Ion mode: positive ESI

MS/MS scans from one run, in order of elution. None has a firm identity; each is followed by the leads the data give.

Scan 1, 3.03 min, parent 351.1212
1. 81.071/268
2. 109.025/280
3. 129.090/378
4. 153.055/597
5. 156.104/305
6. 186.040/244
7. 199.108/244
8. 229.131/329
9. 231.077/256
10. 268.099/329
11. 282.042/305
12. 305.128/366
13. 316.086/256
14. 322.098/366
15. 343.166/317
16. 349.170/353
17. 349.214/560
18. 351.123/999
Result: Tentative composition C19H20NaO5+. This ion alone may not settle the call.

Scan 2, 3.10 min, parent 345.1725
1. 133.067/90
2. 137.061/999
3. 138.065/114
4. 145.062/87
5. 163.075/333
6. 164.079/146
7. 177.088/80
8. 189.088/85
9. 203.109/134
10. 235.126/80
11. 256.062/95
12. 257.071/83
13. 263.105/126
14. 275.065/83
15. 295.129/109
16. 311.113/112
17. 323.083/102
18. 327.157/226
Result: No annotation.

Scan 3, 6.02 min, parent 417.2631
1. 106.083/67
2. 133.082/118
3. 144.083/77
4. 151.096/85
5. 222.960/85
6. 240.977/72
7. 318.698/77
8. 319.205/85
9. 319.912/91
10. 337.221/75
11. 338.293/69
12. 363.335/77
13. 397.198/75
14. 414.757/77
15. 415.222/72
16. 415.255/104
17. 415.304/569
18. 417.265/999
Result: Small ions: 151.096 C6H15O4+.

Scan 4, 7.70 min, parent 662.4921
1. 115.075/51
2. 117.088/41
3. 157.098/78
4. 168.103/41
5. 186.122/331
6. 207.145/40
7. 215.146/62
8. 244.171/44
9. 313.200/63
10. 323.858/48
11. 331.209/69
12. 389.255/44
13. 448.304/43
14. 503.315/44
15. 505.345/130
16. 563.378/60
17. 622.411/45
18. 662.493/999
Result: Small ions: 115.075 C6H11O2+.
